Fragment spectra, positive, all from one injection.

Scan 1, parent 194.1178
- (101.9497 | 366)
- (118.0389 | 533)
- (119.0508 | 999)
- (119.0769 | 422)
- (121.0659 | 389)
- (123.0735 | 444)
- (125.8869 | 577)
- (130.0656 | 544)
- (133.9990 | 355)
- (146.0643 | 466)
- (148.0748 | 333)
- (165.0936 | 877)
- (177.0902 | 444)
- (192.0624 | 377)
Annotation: Ion C11H16NO2+, likely [M+H]+ of C11H15NO2; structure open. Some main peaks are unassigned, so the spectrum may be mixed. RT 229 s.

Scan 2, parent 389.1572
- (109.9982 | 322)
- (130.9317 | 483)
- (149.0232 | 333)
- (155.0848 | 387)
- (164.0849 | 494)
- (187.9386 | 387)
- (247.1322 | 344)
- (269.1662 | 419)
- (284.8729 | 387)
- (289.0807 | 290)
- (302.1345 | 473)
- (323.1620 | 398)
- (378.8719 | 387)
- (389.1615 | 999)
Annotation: The ion is C19H26NaO7+. Another ion of the same compound would help confirm this. RT 248 s.

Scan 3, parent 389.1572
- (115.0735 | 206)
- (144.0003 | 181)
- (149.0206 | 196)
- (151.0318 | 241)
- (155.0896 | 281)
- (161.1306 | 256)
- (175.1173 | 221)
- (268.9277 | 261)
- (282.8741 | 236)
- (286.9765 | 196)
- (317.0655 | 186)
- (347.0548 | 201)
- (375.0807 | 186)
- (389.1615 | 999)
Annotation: The ion is C19H26NaO7+. Another ion of the same compound would help confirm this. RT 248 s.

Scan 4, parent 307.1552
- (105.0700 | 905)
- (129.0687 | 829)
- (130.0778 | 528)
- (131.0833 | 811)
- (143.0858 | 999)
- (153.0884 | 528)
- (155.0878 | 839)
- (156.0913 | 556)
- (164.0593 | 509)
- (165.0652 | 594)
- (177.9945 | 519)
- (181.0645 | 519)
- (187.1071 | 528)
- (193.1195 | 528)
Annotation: Tentative composition C17H23O5+. Another ion of the same compound would help confirm this. Some main peaks are unassigned, so the spectrum may be mixed. RT 249 s.

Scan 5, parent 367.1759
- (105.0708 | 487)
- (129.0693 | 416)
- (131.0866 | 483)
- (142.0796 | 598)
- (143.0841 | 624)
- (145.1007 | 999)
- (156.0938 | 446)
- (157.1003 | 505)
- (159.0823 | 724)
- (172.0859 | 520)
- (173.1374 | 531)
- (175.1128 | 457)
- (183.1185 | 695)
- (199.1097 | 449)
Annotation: Tentatively Diacetoxyscirpenol, CC(=O)OCC12CCC(C)=CC1OC1C(O)C(OC(C)=O)C2(C)C12CO2 (C19H26O7, [M+H]+). Confidence 0.61. RT 253 s.
Annotated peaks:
m/z 183.1185 C14H15+
m/z 175.1128 C12H15O+
m/z 159.0823 C11H11O+
m/z 157.1003 C12H13+
m/z 145.1007 C11H13+
m/z 143.0841 C11H11+
m/z 131.0866 C10H11+
m/z 129.0693 C10H9+
m/z 105.0708 C8H9+
Structure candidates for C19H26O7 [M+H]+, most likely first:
Diacetoxyscirpenol, CC(=O)OCC12CCC(C)=CC1OC1C(O)C(OC(C)=O)C2(C)C12CO2 (0.61)
CC(=O)OCC12C(O)CC(C)=CC1OC1CC(OC(C)=O)C2(C)C12CO2 (0.07)
3,4-Diacetoxyscirpenol, CC(=O)OC1C2OC3C=C(C)CCC3(CO)C(C)(C1OC(C)=O)C21CO1 (0.05)
CC(=O)OC1C(O)C2OC3C=C(C)CCC3(OC(C)=O)C1(C)C21OC1C (0.05)
CC(=O)OCC12CCC(C)=CC1OC1C(O)(OC(C)=O)CC2(C)C12CO2 (0.03)
none of these (0.19)

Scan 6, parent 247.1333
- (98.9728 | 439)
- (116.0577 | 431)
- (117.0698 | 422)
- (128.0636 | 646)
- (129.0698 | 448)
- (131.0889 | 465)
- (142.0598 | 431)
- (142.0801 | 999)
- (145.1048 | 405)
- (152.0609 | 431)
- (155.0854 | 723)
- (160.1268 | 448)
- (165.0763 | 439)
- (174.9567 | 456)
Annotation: Tentative composition C15H19O3+. May be an in-source fragment. Some main peaks are unassigned, so the spectrum may be mixed. RT 253 s.

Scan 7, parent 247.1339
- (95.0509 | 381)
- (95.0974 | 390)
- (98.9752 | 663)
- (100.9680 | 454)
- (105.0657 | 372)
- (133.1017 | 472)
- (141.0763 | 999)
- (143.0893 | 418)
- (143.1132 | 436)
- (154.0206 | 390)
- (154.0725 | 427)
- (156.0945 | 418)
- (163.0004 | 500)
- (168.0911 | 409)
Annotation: Tentative composition C15H19O3+. A better scan would help confirm this. Some main peaks are unassigned, so the spectrum may be mixed. RT 254 s.

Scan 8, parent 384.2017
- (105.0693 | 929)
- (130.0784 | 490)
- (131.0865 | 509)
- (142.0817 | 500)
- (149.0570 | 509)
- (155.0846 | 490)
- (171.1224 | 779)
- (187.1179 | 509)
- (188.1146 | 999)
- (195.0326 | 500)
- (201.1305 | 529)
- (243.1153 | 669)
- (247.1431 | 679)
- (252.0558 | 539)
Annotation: The ion is C19H30NO7+. Another ion of the same compound would help confirm this. Some main peaks are unassigned, so the spectrum may be mixed. RT 255 s.

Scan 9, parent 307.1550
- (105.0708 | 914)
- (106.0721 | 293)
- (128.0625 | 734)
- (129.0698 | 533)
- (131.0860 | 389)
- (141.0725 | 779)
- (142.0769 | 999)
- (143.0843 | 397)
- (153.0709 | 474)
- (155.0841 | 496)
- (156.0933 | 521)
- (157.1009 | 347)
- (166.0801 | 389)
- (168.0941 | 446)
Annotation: Tentative composition C17H23O5+. Another ion of the same compound would help confirm this. Confidence 0.67. RT 255 s.
Annotated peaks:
m/z 157.1009 C12H13+
m/z 155.0841 C12H11+
m/z 153.0709 C12H9+
m/z 143.0843 C11H11+
m/z 131.0860 C10H11+
m/z 129.0698 C10H9+
m/z 105.0708 C8H9+

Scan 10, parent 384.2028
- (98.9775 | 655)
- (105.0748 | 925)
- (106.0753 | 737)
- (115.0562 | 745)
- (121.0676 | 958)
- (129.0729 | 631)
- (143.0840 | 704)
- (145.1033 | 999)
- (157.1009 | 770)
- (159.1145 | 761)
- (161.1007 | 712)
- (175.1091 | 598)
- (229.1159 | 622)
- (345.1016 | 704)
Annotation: Tentative composition C19H30NO7+. Another ion of the same compound would help confirm this. Some main peaks are unassigned, so the spectrum may be mixed. RT 256 s.

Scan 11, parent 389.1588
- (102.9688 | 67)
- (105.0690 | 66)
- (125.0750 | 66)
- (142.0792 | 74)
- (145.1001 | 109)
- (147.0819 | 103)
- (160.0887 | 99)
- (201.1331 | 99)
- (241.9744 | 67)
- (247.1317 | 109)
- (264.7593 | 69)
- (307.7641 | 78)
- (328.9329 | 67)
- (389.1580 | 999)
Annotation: The ion is C19H26NaO7+. Another ion of the same compound would help confirm this. RT 257 s.

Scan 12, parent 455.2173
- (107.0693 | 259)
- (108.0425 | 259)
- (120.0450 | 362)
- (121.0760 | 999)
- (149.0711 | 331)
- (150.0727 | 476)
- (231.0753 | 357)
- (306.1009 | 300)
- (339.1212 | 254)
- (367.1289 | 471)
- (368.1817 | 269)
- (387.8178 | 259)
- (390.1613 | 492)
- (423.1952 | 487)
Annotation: Mass differences fit CH4O to 423.1952. By mass alone: 107.0693 C4H11O3+. No formula scored well. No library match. RT 258 s.

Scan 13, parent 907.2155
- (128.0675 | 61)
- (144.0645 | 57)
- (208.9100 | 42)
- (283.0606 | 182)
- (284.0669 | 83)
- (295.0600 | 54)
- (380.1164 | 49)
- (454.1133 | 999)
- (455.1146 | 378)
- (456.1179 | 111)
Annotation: [2M+H]+ of C23H19NO9, probably O=C1C(=Cc2ccc3c(c2)OCO3)Oc2cc(OCC(=O)N3CC(O)CC3C(=O)O)ccc21. Another ion of the same compound would help confirm this. Confidence 0.76. RT 263 s.
Annotated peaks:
m/z 283.0606 C16H11O5+ (piece *Oc1ccc2c(c1)OC(=Cc1ccc3c(c1)OCO3)C2=O)
m/z 144.0645 C6H10NO3+

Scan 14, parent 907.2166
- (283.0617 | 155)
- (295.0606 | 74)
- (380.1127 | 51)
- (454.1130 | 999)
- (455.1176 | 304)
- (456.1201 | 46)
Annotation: [2M+H]+ of C23H19NO9, probably O=C1C(=Cc2ccc3c(c2)OCO3)Oc2cc(OCC(=O)N3CC(O)CC3C(=O)O)ccc21. Another ion of the same compound would help confirm this. Confidence 0.77. RT 264 s.
Annotated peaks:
m/z 380.1127 C21H18NO6+
m/z 283.0617 C16H11O5+ (piece *Oc1ccc2c(c1)OC(=Cc1ccc3c(c1)OCO3)C2=O)

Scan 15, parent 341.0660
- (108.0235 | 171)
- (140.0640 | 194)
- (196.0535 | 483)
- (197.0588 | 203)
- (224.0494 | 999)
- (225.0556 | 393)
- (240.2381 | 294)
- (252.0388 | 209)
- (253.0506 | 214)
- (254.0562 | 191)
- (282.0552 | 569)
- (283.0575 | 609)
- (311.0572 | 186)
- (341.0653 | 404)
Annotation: Ion C18H13O7+, likely [M+H]+ of C18H12O7; structure open. Confidence 0.83. RT 291 s.
Annotated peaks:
m/z 341.0653 C18H13O7+ precursor
m/z 311.0572 C17H11O6+ (loss of CH2O)
m/z 283.0575 C16H11O5+ (loss of C2H2O2)
m/z 253.0506 C15H9O4+ (loss of C3H4O3)
Structure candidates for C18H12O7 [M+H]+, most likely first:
O=C(O)COc1ccc2c(c1)OC(=Cc1ccc3c(c1)OCO3)C2=O (0.38)
O=C(O)COc1ccc2c(=O)c(-c3ccc4c(c3)OCO4)coc2c1 (0.07)
COC(=O)Oc1ccc2cc(-c3ccc4c(c3)OCO4)c(=O)oc2c1 (0.06)
COC(=O)Oc1ccc2oc(=O)c(-c3ccc4c(c3)OCO4)cc2c1 (0.04)
none of these (0.45)

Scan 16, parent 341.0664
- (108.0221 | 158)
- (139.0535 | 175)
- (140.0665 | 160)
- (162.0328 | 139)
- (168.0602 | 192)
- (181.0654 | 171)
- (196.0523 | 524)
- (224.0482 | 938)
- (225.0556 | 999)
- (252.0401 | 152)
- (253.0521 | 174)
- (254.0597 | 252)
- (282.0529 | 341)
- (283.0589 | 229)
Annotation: Ion C18H13O7+, likely [M+H]+ of C18H12O7; structure open. Confidence 0.83. RT 293 s.
Annotated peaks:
m/z 283.0589 C16H11O5+ (loss of C2H2O2)
m/z 253.0521 C15H9O4+ (loss of C3H4O3)
m/z 225.0556 C14H9O3+
m/z 181.0654 C13H9O+
m/z 139.0535 C11H7+
Structure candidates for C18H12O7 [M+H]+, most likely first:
O=C(O)COc1ccc2c(c1)OC(=Cc1ccc3c(c1)OCO3)C2=O (0.38)
COC(=O)Oc1ccc2cc(-c3ccc4c(c3)OCO4)c(=O)oc2c1 (0.14)
COC(=O)Oc1ccc2oc(=O)c(-c3ccc4c(c3)OCO4)cc2c1 (0.06)
O=C(O)COc1ccc2c(=O)c(-c3ccc4c(c3)OCO4)coc2c1 (0.06)
none of these (0.36)

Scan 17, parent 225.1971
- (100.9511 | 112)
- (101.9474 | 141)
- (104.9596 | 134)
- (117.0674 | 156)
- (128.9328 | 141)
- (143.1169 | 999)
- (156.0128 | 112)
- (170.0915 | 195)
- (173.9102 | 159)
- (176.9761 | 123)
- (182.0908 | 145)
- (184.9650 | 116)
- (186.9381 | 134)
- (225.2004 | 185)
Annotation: The ion is C13H25N2O+. A better scan would help confirm this. Some main peaks are unassigned, so the spectrum may be mixed. RT 296 s.

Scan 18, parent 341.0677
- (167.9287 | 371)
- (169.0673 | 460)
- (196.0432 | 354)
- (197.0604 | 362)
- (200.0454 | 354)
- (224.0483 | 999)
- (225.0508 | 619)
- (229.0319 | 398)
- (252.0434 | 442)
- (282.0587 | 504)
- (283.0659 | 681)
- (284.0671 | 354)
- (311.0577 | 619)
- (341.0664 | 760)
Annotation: Tentative composition C18H13O7+. A better scan would help confirm this. Some main peaks are unassigned, so the spectrum may be mixed. RT 299 s.

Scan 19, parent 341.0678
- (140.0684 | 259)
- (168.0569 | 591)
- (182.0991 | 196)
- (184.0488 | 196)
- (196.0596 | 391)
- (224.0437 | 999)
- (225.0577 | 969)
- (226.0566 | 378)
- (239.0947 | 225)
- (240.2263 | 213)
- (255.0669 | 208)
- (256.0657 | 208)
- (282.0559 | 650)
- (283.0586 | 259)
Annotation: Tentative composition C18H13O7+. A better scan would help confirm this. Some main peaks are unassigned, so the spectrum may be mixed. RT 300 s.

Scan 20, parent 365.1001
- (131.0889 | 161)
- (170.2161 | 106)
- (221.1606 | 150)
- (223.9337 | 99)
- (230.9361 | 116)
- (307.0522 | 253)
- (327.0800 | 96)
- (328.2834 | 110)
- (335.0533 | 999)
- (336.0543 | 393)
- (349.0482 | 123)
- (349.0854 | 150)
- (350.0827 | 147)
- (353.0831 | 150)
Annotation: Ion C19H18NaO6+, likely [M+Na]+ of C19H18O6; structure open. Some main peaks are unassigned, so the spectrum may be mixed. RT 302 s.

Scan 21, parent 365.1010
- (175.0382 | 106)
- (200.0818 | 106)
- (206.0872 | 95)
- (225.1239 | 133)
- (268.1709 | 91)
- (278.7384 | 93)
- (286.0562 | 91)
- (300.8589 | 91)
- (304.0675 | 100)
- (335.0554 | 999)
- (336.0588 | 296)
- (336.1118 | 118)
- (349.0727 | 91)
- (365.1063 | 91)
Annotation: Ion C19H18NaO6+, likely [M+Na]+ of C19H18O6; structure open. A better scan would help confirm this. Confidence 0.72. RT 305 s.
Annotated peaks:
m/z 349.0727 C18H14NaO6+ (loss of CH4)
m/z 335.0554 C17H12NaO6+ (loss of C2H6)

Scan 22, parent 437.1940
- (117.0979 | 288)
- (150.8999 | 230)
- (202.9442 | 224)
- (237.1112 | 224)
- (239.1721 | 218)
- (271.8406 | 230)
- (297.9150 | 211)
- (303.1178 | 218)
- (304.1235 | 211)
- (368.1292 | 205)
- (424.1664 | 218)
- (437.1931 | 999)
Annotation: Tentative composition C24H30NaO6+. A better scan would help confirm this. RT 319 s.

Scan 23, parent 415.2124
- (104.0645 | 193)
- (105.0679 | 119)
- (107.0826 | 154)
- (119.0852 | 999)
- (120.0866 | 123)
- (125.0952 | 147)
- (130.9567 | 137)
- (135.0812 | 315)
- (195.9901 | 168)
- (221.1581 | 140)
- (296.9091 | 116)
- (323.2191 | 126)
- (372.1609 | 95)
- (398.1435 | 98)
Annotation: Tentative composition C24H31O6+. A better scan would help confirm this. Confidence 0.86. RT 320 s.
Annotated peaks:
m/z 135.0812 C9H11O+
m/z 125.0952 C8H13O+
m/z 119.0852 C9H11+
Structure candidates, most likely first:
COCC(Cc1ccc(OC)c(OC)c1)C(COC)Cc1cc(OC)c2c(c1)OCO2 as [M+H-H2O]+ (0.30)
Dimethyldibenzylidene sorbitol, Cc1ccc(C2OC3COC(c4ccc(C)c(C)c4)OC3C(C(O)CO)O2)cc1C as [M+H]+ (0.14)
none of these (0.56)

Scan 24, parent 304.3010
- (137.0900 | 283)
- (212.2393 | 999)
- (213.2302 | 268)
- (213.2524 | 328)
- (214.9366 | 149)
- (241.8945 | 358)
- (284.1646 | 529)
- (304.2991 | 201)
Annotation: [M]+ of C21H38N; a weak lead is Benzododecinium, CCCCCCCCCCCC[N+](C)(C)Cc1ccccc1 or something close to it. Some main peaks are unassigned, so the spectrum may be mixed. RT 333 s.

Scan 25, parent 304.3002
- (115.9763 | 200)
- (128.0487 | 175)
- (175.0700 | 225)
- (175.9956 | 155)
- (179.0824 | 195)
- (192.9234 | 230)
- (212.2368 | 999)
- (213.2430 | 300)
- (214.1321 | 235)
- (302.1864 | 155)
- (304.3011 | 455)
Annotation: Tentative composition C21H38N+. RT 334 s.

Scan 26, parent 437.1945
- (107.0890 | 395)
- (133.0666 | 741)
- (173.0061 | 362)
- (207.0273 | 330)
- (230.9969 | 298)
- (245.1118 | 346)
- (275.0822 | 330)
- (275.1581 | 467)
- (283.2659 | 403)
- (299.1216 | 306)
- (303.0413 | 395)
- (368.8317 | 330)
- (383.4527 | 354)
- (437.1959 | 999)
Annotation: Tentative composition C24H30NaO6+. Another ion of the same compound would help confirm this. Some main peaks are unassigned, so the spectrum may be mixed. RT 337 s.

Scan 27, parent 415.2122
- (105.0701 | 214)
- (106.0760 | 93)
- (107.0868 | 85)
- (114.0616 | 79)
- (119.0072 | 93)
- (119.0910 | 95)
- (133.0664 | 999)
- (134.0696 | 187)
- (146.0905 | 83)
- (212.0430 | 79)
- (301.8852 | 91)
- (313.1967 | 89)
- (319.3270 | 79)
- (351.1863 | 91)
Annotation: Tentative composition C24H31O6+. A better scan would help confirm this. Confidence 0.85. RT 337 s.
Annotated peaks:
m/z 133.0664 C9H9O+
m/z 107.0868 C8H11+
m/z 105.0701 C8H9+
Structure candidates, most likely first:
Schizandrin, COc1cc2c(c(OC)c1OC)-c1c(cc(OC)c(OC)c1OC)CC(C)(O)C(C)C2 as [M+H-H2O]+ (0.06)
CCc1ccc(C2OC3COC(c4ccc(CC)cc4)OC3C(C(O)CO)O2)cc1 as [M+H]+ (0.04)
Dimethyldibenzylidene sorbitol, Cc1ccc(C2OC3COC(c4ccc(C)c(C)c4)OC3C(C(O)CO)O2)cc1C as [M+H]+ (0.04)
none of these (0.86)

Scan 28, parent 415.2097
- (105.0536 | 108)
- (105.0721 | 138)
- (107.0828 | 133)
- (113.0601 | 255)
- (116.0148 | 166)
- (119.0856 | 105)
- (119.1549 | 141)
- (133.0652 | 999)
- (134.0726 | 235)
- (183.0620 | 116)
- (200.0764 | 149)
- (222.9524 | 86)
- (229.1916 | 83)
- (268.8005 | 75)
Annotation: Tentative composition C24H31O6+. A better scan would help confirm this. Confidence 0.85. RT 339 s.
Annotated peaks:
m/z 133.0652 C9H9O+
m/z 119.0856 C9H11+
m/z 113.0601 C6H9O2+
m/z 105.0536 C4H9O3+
Structure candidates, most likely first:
Schizandrin, COc1cc2c(c(OC)c1OC)-c1c(cc(OC)c(OC)c1OC)CC(C)(O)C(C)C2 as [M+H-H2O]+ (0.06)
CCc1ccc(C2OC3COC(c4ccc(CC)cc4)OC3C(C(O)CO)O2)cc1 as [M+H]+ (0.04)
Dimethyldibenzylidene sorbitol, Cc1ccc(C2OC3COC(c4ccc(C)c(C)c4)OC3C(C(O)CO)O2)cc1C as [M+H]+ (0.04)
none of these (0.86)

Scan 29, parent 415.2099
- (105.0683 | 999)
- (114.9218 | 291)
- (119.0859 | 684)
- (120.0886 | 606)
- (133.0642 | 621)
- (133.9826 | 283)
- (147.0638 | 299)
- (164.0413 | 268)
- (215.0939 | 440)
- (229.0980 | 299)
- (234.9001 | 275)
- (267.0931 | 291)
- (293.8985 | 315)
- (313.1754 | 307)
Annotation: Tentative composition C24H31O6+. A better scan would help confirm this. Some main peaks are unassigned, so the spectrum may be mixed. RT 343 s.

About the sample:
Instrument: maXis
Preparation in this study: Compounds diluted from 10 mM DMSO stock to 10 µM in methanol; Kinetex C18 column, 7 min water-acetonitrile gradient with 0.1% formic acid; maXis qTOF, positive ESI, data-dependent MS/MS.
Method: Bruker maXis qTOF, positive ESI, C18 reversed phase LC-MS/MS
Material: natural product library compound MLS001048998
Run type: standard
Title: NIH Natural Products Library
MassIVE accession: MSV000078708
